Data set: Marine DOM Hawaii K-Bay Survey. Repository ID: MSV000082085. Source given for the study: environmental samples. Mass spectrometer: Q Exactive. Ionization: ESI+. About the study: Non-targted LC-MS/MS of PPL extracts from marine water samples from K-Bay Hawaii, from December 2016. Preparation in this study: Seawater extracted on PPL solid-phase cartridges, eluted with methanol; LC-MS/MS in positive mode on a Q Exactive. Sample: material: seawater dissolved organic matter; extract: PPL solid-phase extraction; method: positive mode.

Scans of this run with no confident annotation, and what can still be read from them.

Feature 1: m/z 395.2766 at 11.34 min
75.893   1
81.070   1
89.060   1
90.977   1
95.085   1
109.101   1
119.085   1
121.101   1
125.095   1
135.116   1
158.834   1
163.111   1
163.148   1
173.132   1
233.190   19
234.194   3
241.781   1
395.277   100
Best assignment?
Fragments with one fitting formula: 95.085 C7H11+.

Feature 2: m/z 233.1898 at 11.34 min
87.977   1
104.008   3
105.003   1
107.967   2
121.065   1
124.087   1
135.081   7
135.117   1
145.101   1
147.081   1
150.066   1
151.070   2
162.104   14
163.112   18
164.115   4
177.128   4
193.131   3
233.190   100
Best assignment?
Fragments with one fitting formula: 145.101 C11H13+.

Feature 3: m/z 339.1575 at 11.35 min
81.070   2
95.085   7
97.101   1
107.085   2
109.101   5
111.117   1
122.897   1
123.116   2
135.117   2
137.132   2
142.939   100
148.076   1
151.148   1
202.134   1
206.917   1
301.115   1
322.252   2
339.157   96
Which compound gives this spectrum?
Fragments with one fitting formula: 109.101 C8H13+, 95.085 C7H11+.

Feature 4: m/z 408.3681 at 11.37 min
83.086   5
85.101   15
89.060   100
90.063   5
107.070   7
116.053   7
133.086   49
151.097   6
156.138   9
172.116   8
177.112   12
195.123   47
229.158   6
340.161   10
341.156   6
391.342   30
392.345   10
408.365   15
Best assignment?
Fragments with one fitting formula: 107.070 C4H11O3+, 89.060 C4H9O2+, 85.101 C6H13+. Often a marker: 89.060 (polyethylene glycol unit); isomers are possible.

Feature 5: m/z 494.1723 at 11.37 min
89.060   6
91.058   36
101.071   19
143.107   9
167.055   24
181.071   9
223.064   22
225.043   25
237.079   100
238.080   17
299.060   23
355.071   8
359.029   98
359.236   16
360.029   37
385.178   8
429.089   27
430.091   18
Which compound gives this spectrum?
Likely siloxane background ion. Estimated probability 0.95.

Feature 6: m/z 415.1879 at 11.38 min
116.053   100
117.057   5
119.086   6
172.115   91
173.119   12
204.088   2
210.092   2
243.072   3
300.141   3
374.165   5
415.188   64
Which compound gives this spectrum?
Fragments with one fitting formula: 119.086 C9H11+.

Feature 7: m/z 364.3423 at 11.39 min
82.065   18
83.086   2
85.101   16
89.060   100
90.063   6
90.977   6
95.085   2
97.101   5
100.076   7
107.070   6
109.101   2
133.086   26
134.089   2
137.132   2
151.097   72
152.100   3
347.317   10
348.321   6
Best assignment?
Fragments with one fitting formula: 107.070 C4H11O3+, 97.101 C7H13+, 89.060 C4H9O2+, 85.101 C6H13+, 82.065 C5H8N+. Often a marker: 89.060 (polyethylene glycol unit); isomers are possible.

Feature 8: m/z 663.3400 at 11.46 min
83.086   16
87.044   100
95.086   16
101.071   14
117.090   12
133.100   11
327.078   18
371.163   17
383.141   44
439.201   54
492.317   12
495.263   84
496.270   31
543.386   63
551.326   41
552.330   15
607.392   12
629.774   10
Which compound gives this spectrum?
Fragments with one fitting formula: 101.071 C4H9N2O+, 95.086 C7H11+, 87.044 C4H7O2+, 83.086 C6H11+.

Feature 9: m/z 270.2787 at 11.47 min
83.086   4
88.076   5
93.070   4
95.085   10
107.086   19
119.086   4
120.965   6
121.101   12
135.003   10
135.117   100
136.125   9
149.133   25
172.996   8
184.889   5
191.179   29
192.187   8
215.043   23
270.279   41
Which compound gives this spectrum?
No confident match or formula.

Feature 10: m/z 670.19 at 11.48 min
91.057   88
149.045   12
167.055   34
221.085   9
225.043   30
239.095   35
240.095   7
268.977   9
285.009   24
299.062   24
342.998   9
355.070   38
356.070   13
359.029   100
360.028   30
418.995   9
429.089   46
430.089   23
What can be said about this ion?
Likely siloxane background ion. Estimated probability 0.95.

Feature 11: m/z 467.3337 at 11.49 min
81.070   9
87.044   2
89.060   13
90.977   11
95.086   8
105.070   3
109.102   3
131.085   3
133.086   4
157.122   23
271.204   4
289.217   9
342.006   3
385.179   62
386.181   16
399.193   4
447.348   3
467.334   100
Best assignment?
Fragments with one fitting formula: 109.102 C8H13+, 95.086 C7H11+, 89.060 C4H9O2+, 81.070 C6H9+. Often a marker: 89.060 (polyethylene glycol unit); isomers are possible.

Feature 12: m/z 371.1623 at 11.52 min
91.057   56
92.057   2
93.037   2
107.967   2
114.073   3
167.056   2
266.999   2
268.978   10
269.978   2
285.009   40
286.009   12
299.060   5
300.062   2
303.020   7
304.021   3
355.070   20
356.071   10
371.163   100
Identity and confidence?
Likely siloxane background ion. Estimated probability 0.95.

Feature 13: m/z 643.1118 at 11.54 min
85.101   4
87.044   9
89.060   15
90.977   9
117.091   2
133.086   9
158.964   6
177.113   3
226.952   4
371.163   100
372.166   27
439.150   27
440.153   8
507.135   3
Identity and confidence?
Fragments with one fitting formula: 89.060 C4H9O2+, 87.044 C4H7O2+.

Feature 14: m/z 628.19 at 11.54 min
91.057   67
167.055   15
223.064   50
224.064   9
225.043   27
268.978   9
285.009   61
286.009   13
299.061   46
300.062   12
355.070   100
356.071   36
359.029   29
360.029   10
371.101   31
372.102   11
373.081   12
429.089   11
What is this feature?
Likely siloxane background ion. Estimated probability 0.95.

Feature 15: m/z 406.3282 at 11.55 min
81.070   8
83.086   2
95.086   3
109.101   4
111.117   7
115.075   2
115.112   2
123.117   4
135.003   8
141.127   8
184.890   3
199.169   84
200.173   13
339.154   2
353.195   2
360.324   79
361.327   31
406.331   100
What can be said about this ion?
Fragments with one fitting formula: 111.117 C8H15+, 81.070 C6H9+.

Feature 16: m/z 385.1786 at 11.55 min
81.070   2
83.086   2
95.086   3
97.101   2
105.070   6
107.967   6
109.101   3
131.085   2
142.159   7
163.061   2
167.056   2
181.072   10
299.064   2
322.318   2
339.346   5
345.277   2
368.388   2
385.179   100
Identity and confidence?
Fragments with one fitting formula: 142.159 C9H20N+, 131.085 C10H11+, 109.101 C8H13+, 105.070 C8H9+, 97.101 C7H13+, 95.086 C7H11+, 83.086 C6H11+, 81.070 C6H9+.

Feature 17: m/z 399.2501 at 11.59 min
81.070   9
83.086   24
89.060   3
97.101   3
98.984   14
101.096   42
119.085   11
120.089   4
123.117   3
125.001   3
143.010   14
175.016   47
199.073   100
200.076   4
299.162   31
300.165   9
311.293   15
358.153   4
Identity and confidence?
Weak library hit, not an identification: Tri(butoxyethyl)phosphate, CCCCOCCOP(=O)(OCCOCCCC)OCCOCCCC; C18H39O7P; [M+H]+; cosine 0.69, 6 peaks. Fragments with one fitting formula: 119.085 C9H11+, 83.086 C6H11+, 81.070 C6H9+.

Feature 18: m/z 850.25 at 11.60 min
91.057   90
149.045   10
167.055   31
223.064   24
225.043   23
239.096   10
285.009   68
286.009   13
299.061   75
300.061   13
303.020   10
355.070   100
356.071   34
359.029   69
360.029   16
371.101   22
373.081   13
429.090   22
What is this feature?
Likely siloxane background ion. Estimated probability 0.95.

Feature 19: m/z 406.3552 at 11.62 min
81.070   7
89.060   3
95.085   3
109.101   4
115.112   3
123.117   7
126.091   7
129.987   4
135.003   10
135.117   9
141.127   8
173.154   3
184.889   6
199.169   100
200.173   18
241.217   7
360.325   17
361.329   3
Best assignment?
Fragments with one fitting formula: 135.117 C10H15+, 123.117 C9H15+, 81.070 C6H9+.

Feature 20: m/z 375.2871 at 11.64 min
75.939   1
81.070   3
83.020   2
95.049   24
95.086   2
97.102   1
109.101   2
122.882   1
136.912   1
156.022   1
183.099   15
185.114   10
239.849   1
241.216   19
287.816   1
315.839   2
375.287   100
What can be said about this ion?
Fragments with one fitting formula: 109.101 C8H13+, 97.102 C7H13+, 95.086 C7H11+, 81.070 C6H9+.

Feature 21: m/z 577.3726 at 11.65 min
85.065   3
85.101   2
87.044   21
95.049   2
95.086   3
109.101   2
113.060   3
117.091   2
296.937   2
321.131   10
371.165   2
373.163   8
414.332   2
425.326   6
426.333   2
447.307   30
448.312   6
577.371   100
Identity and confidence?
Fragments with one fitting formula: 109.101 C8H13+, 95.086 C7H11+, 87.044 C4H7O2+, 85.101 C6H13+.

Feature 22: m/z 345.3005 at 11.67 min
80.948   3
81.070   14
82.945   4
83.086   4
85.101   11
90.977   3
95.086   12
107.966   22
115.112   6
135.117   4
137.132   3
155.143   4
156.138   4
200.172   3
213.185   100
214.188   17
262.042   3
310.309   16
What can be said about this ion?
Fragments with one fitting formula: 95.086 C7H11+, 85.101 C6H13+, 81.070 C6H9+.

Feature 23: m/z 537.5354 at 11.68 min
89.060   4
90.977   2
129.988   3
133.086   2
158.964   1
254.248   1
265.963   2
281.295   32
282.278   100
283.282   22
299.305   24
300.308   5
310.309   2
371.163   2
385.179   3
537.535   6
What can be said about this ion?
No annotation.

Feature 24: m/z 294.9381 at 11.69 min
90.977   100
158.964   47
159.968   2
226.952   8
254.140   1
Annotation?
Likely inorganic or metal-containing ion. Estimated probability 0.80.

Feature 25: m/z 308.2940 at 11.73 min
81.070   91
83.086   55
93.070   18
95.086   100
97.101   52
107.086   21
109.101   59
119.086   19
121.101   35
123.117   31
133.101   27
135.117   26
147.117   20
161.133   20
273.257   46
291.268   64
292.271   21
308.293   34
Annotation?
Fragments with one fitting formula: 135.117 C10H15+, 123.117 C9H15+, 121.101 C9H13+, 109.101 C8H13+, 107.086 C8H11+, 97.101 C7H13+, 95.086 C7H11+, 93.070 C7H9+, 83.086 C6H11+, 81.070 C6H9+.
